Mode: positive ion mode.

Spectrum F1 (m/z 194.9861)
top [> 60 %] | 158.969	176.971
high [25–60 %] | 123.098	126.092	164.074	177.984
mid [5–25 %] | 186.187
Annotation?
Reads as inorganic or metal-containing ion. This scan alone may not settle the call. Confidence 0.77. It comes off at 4.1 min.

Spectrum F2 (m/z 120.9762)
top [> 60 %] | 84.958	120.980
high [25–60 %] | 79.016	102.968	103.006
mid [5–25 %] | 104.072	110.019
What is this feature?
Reads as inorganic or metal-containing ion. This scan alone may not settle the call. Confidence 0.75. It comes off at 4.4 min.

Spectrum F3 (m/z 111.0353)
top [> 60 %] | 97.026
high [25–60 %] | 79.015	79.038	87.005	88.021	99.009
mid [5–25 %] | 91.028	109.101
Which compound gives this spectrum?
Losses from the precursor: HF to 91.028. It comes off at 4.3 min.

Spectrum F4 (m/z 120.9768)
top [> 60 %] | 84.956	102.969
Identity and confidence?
Reads as inorganic or metal-containing ion. This scan alone may not settle the call. Confidence 0.78. It comes off at 4.3 min.

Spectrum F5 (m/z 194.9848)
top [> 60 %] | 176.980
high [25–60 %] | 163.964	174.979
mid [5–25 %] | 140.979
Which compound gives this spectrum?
Reads as inorganic or metal-containing ion. This scan alone may not settle the call. Confidence 0.78. It comes off at 4.1 min.

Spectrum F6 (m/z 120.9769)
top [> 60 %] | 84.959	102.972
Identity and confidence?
Reads as inorganic or metal-containing ion. This scan alone may not settle the call. Confidence 0.78. It comes off at 5.0 min.

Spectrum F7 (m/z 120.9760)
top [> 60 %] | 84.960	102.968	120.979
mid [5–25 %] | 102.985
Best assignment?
Reads as inorganic or metal-containing ion. This scan alone may not settle the call. Confidence 0.78. It comes off at 4.5 min.

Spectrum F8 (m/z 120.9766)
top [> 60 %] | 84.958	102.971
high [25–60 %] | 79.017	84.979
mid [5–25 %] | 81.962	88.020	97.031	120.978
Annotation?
Reads as inorganic or metal-containing ion. Confidence 0.80. It comes off at 3.8 min.

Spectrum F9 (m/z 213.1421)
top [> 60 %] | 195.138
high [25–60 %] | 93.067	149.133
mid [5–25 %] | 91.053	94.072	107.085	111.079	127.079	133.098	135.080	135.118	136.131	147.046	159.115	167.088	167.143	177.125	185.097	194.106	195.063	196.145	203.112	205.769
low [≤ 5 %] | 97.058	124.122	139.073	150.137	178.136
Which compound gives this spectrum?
Fragments with one fitting formula: 149.133 C11H17+, 135.118 C10H15+. It comes off at 4.2 min.

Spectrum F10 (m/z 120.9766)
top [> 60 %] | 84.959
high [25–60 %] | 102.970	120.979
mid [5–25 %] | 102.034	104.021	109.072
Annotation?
Reads as inorganic or metal-containing ion. This scan alone may not settle the call. Confidence 0.77. It comes off at 3.7 min.

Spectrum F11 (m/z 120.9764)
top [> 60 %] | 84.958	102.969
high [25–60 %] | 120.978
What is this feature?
Reads as inorganic or metal-containing ion. This scan alone may not settle the call. Confidence 0.73. It comes off at 5.1 min.

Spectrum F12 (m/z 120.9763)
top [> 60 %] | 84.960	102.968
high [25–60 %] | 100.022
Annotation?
Reads as inorganic or metal-containing ion. This scan alone may not settle the call. Confidence 0.77. It comes off at 3.9 min.

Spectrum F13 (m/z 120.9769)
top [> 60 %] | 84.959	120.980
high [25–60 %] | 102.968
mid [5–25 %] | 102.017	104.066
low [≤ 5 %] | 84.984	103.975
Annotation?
Reads as inorganic or metal-containing ion. Confidence 0.80. It comes off at 3.8 min.

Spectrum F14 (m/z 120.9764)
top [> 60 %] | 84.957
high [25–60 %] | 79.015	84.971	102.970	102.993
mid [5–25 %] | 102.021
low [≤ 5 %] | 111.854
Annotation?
Reads as inorganic or metal-containing ion. This scan alone may not settle the call. Confidence 0.78. It comes off at 3.7 min.

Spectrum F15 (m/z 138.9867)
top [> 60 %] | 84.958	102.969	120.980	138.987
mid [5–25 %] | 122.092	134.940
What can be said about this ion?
Reads as inorganic or metal-containing ion. This scan alone may not settle the call. Confidence 0.77. It comes off at 4.4 min.

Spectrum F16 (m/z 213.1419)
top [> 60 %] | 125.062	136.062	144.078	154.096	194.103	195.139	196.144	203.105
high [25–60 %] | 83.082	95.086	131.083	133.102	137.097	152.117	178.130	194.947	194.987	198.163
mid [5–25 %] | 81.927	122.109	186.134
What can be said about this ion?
Fragments with one fitting formula: 95.086 C7H11+. It comes off at 4.2 min.

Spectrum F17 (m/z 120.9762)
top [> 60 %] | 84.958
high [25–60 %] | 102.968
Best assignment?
Reads as inorganic or metal-containing ion. This scan alone may not settle the call. Confidence 0.78. It comes off at 3.8 min.

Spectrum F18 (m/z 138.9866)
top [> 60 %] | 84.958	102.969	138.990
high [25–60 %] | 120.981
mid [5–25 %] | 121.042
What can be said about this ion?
Reads as inorganic or metal-containing ion. This scan alone may not settle the call. Confidence 0.78. It comes off at 4.4 min.

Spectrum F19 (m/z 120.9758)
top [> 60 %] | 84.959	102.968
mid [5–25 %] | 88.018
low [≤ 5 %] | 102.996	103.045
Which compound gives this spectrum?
Reads as inorganic or metal-containing ion. This scan alone may not settle the call. Confidence 0.77. It comes off at 3.9 min.

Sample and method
Source: Homo sapiens
Instrument: maXis
Preparation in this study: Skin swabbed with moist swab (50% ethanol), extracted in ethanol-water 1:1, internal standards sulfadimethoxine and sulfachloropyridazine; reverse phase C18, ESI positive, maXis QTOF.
Extract: ethanol-water 1:1
Material: facial skin swab
Method: C18 reverse phase, ESI positive, maXis
Clinical group: healthy
Data set: Shiseido skin samples
Accession: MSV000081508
